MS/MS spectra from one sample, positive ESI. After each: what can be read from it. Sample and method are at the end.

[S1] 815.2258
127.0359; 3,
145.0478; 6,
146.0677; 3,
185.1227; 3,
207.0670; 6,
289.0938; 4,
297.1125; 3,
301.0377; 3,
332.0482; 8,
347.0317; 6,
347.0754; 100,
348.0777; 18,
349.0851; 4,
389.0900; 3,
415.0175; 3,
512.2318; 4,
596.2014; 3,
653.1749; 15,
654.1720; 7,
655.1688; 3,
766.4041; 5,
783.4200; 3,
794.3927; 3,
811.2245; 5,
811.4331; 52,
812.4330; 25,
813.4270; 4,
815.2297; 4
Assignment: Fragment formulas: 347.0754 C17H15O8+, 145.0478 C6H9O4+. Tentatively COc1cc(-c2oc3c(OC)c(O)cc(O)c3c(=O)c2OC2OC(COC(=O)CC(C)(O)CC(=O)OC3OC(CO)C(O)C(O)C3O)C(O)C(O)C2O)ccc1O or a related isomer (C35H42O22, [M+H]+). Elutes at 2.6 min.

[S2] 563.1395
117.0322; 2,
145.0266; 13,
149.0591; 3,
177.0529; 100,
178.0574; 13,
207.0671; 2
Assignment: Peaks explained: 177.0529 C10H9O3+, 145.0266 C9H5O2+. Ion formula probably C26H27O14+. Confidence 0.82. Elutes at 2.5 min.
Possible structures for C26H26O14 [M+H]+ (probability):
COc1cc(C=CC(=O)OC(C(=O)O)C(O)C(OC(=O)C=Cc2ccc(O)c(OC)c2)C(O)C(=O)O)ccc1O, p=0.26
COc1cc(C=CC(=O)OC(C(=O)O)C(O)C(O)C(OC(=O)C=Cc2ccc(O)c(OC)c2)C(=O)O)ccc1O (in silico), p=0.09
not listed, p=0.65

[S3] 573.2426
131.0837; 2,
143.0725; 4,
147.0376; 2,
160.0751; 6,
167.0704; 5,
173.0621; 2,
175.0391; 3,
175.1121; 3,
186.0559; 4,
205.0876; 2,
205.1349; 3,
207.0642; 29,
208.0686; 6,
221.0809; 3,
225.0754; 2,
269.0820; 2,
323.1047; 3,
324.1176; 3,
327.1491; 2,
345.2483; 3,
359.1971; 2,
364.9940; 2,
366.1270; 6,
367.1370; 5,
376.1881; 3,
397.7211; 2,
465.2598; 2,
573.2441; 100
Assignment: Ion formula probably C29H37N2O10+. A better scan would help confirm this. Confidence 0.73. Elutes at 2.5 min.

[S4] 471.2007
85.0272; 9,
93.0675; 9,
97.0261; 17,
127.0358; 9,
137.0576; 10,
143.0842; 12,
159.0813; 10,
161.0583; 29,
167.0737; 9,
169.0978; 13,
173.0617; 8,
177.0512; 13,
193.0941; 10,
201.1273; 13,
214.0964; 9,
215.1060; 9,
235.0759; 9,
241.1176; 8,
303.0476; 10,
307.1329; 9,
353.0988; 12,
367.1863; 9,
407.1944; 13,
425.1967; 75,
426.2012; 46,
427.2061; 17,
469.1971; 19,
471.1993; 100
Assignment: Peaks explained: 353.0988 C20H17O6+, 201.1273 C14H17O+, 161.0583 C10H9O2+, 97.0261 C5H5O2+. Ion formula probably C26H31O8+. Elutes at 2.7 min.

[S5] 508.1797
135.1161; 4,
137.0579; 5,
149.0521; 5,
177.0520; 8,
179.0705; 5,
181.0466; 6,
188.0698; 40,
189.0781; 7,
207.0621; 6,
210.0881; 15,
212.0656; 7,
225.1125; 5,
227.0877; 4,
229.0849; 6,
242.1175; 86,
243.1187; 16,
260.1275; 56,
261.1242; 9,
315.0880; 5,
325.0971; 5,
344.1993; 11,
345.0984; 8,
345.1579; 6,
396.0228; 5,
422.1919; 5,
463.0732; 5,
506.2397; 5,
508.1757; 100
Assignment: Assigned ions: 261.1242 C19H17O+, 260.1275 C15H18NO3+, 242.1175 C15H16NO2+, 210.0881 C14H12NO+, 188.0698 C11H10NO2+, 177.0520 C10H9O3+. Likely formula C24H29NO11 ([M+H]+, ion C24H30NO11+). Confidence 0.87. Elutes at 2.5 min.

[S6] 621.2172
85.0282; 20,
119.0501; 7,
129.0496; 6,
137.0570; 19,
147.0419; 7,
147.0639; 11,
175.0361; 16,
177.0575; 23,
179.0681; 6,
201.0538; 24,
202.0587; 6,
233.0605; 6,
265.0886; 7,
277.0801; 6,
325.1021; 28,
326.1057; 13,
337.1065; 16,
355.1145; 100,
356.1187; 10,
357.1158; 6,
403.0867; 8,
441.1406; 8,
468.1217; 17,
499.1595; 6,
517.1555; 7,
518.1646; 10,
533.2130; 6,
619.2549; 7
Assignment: Peaks explained: 355.1145 C20H19O6+, 337.1065 C20H17O5+, 325.1021 C19H17O5+, 201.0538 C12H9O3+, 175.0361 C10H7O3+, 85.0282 C4H5O2+. Tentatively COc1cc(C2Oc3c(OC)cc(C=CC(=O)OCC4OC(OC(C)(C)C(=O)O)C(O)C(O)C4O)cc3C2CO)ccc1O or a related isomer (C30H36O14, [M+H]+). Confidence 0.53. Elutes at 2.8 min.
Possible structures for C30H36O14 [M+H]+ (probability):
COc1cc(C2Oc3c(OC)cc(C=CC(=O)OCC4OC(OC(C)(C)C(=O)O)C(O)C(O)C4O)cc3C2CO)ccc1O, p=0.53
not listed, p=0.47

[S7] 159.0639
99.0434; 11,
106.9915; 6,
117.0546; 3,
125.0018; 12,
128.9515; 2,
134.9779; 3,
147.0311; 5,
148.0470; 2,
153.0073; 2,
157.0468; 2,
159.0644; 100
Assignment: Assigned ions: 117.0546 C5H9O3+, 99.0434 C5H7O2+. Likely formula C7H10O4 ([M+H]+, ion C7H11O4+). Elutes at 2.5 min.

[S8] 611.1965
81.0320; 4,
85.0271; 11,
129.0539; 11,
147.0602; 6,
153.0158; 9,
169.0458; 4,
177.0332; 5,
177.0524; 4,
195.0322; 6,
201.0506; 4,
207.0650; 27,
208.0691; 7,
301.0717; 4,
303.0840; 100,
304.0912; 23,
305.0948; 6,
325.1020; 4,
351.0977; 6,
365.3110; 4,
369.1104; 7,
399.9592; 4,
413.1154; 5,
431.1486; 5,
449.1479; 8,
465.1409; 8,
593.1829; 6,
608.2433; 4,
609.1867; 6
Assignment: Main product ions: 303.0840 C16H15O6+, 207.0650 C11H11O4+, 129.0539 C6H9O3+. Tentatively Hesperidin, COc1ccc(C2CC(=O)c3c(O)cc(OC4OC(COC5OC(C)C(O)C(O)C5O)C(O)C(O)C4O)cc3O2)cc1O or a related isomer (C28H34O15, [M+H]+). Confidence 0.63. Elutes at 2.7 min.
Possible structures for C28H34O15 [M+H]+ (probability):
Hesperidin, COc1ccc(C2CC(=O)c3c(O)cc(OC4OC(COC5OC(C)C(O)C(O)C5O)C(O)C(O)C4O)cc3O2)cc1O, p=0.63
Neohesperidin, COc1ccc(C2CC(=O)c3c(O)cc(OC4OC(CO)C(O)C(O)C4OC4OC(C)C(O)C(O)C4O)cc3O2)cc1O, p=0.04
Clematin, COc1cc(C2CC(=O)c3c(O)cc(OC4OC(COC5OC(C)C(O)C(O)C5O)C(O)C(O)C4O)cc3O2)ccc1O, p=0.04
not listed, p=0.29

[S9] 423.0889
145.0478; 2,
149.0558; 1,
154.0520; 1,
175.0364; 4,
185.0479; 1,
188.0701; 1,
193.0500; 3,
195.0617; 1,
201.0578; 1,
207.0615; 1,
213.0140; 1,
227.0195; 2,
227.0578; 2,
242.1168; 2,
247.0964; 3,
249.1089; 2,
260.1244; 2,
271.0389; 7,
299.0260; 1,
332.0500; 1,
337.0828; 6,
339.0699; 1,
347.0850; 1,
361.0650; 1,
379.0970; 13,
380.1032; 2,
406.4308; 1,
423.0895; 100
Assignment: Losses from the precursor: CO2 to 379.0970. Likely formula C17H20O11 ([M+Na]+, ion C17H20NaO11+). A better scan would help confirm this. Confidence 0.76. Elutes at 2.5 min.

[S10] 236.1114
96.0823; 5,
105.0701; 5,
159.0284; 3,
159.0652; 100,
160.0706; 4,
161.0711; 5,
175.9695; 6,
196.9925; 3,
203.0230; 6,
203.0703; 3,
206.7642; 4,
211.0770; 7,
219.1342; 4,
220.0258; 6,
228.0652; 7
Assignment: [M+NH4]+ of C9H14O6, probably triacetin, CC(=O)OCC(COC(C)=O)OC(C)=O. A better scan would help confirm this. Confidence 0.80. Elutes at 2.5 min.
Possible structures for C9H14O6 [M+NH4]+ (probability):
triacetin, CC(=O)OCC(COC(C)=O)OC(C)=O, p=0.80
not listed, p=0.20

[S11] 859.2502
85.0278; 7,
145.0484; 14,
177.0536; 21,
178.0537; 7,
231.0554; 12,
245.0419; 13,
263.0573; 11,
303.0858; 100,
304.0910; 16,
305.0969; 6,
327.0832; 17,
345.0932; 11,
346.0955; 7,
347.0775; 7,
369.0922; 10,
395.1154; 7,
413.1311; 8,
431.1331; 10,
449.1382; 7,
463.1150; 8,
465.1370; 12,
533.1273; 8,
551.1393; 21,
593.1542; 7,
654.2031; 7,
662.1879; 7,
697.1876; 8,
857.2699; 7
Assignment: Fragments: 303.0858 C16H15O6+, 177.0536 C10H9O3+. Likely formula C37H46O23 ([M+H]+, ion C37H47O23+). Confidence 0.88. Elutes at 2.5 min.

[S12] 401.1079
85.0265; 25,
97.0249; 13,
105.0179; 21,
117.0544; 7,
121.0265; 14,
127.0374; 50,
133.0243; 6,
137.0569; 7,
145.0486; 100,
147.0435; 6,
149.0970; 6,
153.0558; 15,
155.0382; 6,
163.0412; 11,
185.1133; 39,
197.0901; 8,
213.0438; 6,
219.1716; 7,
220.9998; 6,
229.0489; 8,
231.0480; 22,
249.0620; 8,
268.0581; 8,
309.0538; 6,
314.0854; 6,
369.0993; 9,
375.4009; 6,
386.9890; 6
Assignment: Ion formula probably C17H21O11+. A better scan would help confirm this. Confidence 0.82. Elutes at 2.5 min.

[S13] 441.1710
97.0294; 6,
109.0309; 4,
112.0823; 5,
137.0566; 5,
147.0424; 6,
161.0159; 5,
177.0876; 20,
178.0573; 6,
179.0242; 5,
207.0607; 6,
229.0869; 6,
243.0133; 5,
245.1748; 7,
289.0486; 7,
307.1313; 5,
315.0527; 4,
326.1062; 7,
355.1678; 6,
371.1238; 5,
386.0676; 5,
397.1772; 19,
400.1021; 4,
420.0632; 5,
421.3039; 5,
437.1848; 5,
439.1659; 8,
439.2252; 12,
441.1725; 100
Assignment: Losses from the precursor: CO2 to 397.1772, C3H2O3 to 355.1678. Ion formula probably C19H30NaO10+. A better scan would help confirm this. Elutes at 2.8 min.

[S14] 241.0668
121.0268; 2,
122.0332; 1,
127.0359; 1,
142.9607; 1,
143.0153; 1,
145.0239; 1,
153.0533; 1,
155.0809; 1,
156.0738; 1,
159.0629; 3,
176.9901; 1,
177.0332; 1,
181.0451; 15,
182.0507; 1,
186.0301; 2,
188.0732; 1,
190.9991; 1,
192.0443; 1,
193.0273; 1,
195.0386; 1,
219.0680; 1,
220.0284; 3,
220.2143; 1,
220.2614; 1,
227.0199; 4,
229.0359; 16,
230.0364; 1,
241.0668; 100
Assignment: Losses from the precursor: C2H4O2 to 181.0451. Peaks explained: 181.0451 C7H10NaO4+, 153.0533 C8H9O3+, 127.0359 C4H8NaO3+, 121.0268 C7H5O2+. Composition C9H14NaO6+; not identified further. Elutes at 2.5 min.

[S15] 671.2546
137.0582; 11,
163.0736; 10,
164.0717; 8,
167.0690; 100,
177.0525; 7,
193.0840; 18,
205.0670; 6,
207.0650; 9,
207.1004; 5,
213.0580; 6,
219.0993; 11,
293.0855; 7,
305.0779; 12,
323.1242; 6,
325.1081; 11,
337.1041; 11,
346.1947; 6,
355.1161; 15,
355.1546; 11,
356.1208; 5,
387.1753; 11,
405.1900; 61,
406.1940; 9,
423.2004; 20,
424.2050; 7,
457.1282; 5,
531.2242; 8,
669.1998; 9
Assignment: Fragments: 423.2004 C22H31O8+, 167.0690 C9H11O3+. Ion formula probably C31H43O16+. Confidence 0.79. Elutes at 2.7 min.

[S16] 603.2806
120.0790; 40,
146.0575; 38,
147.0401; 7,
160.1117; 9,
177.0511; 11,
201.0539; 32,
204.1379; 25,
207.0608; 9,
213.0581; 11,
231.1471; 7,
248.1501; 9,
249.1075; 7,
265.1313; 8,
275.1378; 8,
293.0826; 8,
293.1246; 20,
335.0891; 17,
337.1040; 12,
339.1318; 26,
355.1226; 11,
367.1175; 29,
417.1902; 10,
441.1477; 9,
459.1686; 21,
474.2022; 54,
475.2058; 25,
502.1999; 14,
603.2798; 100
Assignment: Likely formula C33H38N4O7 ([M+H]+, ion C33H39N4O7+). A better scan would help confirm this. Confidence 0.79. Elutes at 2.8 min.

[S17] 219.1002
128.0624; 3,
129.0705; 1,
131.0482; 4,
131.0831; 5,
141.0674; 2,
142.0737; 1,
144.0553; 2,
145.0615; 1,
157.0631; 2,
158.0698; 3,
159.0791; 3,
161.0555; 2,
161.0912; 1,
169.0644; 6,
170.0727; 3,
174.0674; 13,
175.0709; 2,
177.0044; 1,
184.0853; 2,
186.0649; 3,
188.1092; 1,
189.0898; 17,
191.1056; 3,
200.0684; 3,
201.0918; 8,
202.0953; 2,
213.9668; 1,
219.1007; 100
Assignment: Losses from the precursor: C2H4O2 to 159.0791. Fragments: 189.0898 C12H13O2+, 169.0644 C12H9O+, 131.0831 C10H11+, 131.0482 C9H7O+. Likely formula C13H14O3 ([M+H]+, ion C13H15O3+). Confidence 0.80. Elutes at 2.6 min.

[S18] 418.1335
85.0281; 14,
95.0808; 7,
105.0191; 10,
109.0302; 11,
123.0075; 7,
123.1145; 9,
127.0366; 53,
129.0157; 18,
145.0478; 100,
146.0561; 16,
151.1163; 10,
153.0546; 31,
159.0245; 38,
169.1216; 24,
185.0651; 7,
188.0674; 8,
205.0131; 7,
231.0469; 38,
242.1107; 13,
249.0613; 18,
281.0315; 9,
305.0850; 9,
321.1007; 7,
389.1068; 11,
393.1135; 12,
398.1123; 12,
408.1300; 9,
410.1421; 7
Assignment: Assigned ions: 231.0469 C9H11O7+, 169.1216 C10H17O2+, 153.0546 C8H9O3+, 145.0478 C6H9O4+, 127.0366 C6H7O3+, 85.0281 C4H5O2+. Ion formula probably C17H24NO11+. Confidence 0.65. Elutes at 2.5 min.

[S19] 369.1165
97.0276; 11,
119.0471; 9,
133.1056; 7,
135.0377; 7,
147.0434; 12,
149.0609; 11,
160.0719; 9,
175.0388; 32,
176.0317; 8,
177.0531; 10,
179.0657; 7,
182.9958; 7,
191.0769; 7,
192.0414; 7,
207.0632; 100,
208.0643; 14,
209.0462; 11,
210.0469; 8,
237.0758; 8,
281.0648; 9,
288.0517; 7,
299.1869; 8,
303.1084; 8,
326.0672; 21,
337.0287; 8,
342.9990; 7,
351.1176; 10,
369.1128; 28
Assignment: Losses from the precursor: C6H10O5 to 207.0632. Peaks explained: 207.0632 C11H11O4+, 177.0531 C10H9O3+, 175.0388 C10H7O3+, 147.0434 C9H7O2+, 119.0471 C8H7O+, 97.0276 C5H5O2+. Likely formula C17H20O9 ([M+H]+, ion C17H21O9+). Confidence 0.76. Elutes at 2.6 min.

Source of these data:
Source: Citrus sinensis
MS platform: maXis 4G
Preparation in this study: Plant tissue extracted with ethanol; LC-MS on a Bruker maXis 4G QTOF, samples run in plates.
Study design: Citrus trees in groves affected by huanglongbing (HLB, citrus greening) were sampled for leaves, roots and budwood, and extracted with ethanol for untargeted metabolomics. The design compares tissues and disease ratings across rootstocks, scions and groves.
This injection: material: Roots; hlb disease rating: 3; genotype: rootstock: Cleopatra Mandarin; strain: Temple
Dataset: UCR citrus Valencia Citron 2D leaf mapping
